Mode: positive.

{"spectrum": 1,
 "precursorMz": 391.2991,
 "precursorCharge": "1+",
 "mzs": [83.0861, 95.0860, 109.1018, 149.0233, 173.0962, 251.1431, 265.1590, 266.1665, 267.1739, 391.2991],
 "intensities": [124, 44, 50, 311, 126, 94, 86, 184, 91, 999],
 "label": ["C6H11+", "C7H11+", "C8H13+", "", "", "C18H19O+ (C10H20 lost)", "C19H21O+ (C9H18 lost)", "C19H22O+•", "C19H23O+ (C9H16 lost)", "precursor"]}
Result: Best ion formula, uncertain: C28H39O+. The call may need more than this one scan. (p = 0.58). Eluted at 762 s.

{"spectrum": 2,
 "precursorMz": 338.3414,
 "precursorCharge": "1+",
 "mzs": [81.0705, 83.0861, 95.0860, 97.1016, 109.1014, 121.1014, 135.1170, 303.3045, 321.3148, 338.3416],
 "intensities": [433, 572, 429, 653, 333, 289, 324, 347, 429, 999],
 "label": ["C6H9+", "C6H11+", "C7H11+", "C7H13+", "C8H13+", "", "C10H15+", "C22H39+ (H2O + NH3 lost)", "C22H41O+ (NH3 lost)", "precursor"]}
Result: Ion C22H44NO+, likely [M+H]+ of C22H43NO; structure open. Likely class: Fatty Acyls. (p = 0.98). Eluted at 767 s.

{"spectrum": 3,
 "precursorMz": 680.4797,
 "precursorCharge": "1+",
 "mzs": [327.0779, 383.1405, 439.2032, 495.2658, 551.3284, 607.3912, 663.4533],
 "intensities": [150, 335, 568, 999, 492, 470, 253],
 "label": ["C18H16O4P+", "C22H24O4P+", "C26H32O4P+", "C30H40O4P+ (C12H27N lost)", "C34H48O4P+ (C8H19N lost)", "C38H56O4P+ (C4H11N lost)", "C42H64O4P+ (NH3 lost)"]}
Result: Likely Tris(2,4-di-tert-butylphenyl)phosphate, CC(C)(C)c1ccc(OP(=O)(Oc2ccc(C(C)(C)C)cc2C(C)(C)C)Oc2ccc(C(C)(C)C)cc2C(C)(C)C)c(C(C)(C)C)c1 (C42H63O4P, [M+NH4]+). Likely class: Organic phosphoric acids and derivatives. (p = 0.84). Eluted at 766 s.
Possible structures for C42H63O4P [M+NH4]+ (probability): Tris(2,4-di-tert-butylphenyl)phosphate, CC(C)(C)c1ccc(OP(=O)(Oc2ccc(C(C)(C)C)cc2C(C)(C)C)Oc2ccc(C(C)(C)C)cc2C(C)(C)C)c(C(C)(C)C)c1: 0.84; not listed: 0.16

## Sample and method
Source given for the study: environmental samples
Instrument: Q Exactive
Preparation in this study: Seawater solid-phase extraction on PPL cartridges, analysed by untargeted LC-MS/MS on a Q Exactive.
Extract: PPL solid-phase extraction
Material: coastal sea water DOM
Dataset: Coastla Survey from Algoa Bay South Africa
